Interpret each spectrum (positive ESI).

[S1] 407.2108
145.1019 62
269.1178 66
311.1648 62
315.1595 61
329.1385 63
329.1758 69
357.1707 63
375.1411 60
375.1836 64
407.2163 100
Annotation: Ion formula probably C18H32NO9+. What was isolated is the M+1 isotope of that ion. Elutes at 4.5 min.

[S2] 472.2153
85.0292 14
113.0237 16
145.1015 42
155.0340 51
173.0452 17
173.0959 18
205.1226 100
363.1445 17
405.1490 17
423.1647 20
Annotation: C22H34NO10+; most likely C22H30O10 as [M+NH4]+. No structure assigned. Elutes at 4.6 min.

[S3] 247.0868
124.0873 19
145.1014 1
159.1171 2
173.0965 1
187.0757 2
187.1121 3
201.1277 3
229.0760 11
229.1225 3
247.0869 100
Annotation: Neutral losses: H2O to 229.0760. Fragments with one fitting formula: 159.1171 C12H15+, 145.1014 C11H13+, 124.0873 C6H10N3+. Elutes at 4.6 min.

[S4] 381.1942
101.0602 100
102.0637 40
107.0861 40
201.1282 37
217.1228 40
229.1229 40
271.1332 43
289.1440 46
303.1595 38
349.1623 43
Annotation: Fragments with one fitting formula: 107.0861 C8H11+, 101.0602 C5H9O2+. Elutes at 4.8 min.

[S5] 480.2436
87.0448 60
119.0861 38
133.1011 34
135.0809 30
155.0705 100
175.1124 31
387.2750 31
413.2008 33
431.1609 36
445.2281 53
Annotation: C21H38NO11+; most likely C21H34O11 as [M+NH4]+. No structure assigned. Class: Carboxylic acids and derivatives. A better scan would help confirm this. Elutes at 4.8 min.
Structure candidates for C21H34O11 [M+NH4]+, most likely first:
  0.15 COC(=O)CC(C)OC(=O)CC(C)OC(=O)CC(C)OC(=O)CC(C)OC(=O)CC(C)O (in silico)
  0.85 other

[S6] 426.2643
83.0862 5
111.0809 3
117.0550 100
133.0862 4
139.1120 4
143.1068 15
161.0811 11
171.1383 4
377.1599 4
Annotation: Ion formula probably C26H36NO4+. This ion alone may not settle the call. Elutes at 4.8 min.

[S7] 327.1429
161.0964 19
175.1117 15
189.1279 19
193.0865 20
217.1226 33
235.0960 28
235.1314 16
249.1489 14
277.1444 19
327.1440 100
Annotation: Ion formula probably C16H23O7+. Elutes at 4.8 min.

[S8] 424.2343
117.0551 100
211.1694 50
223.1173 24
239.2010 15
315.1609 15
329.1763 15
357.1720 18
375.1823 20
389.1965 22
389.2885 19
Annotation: C22H34NO7+; most likely C22H30O7 as [M+NH4]+. No structure assigned. Elutes at 4.9 min.
Structure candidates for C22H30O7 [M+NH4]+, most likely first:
  0.20 COC1=CC(C)C2CC3OC(=O)CC4C(C)(O)C5OCOC5C(C2(C)C1=O)C34C
  0.80 other

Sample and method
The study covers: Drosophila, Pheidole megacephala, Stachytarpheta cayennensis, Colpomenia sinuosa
Mass spectrometer: Q Exactive
Extract: methanol (100%)
Method: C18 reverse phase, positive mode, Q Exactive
Material: seawater dissolved organic matter
Latitude and longitude as deposited: 21.63 N, 158.04 W
Data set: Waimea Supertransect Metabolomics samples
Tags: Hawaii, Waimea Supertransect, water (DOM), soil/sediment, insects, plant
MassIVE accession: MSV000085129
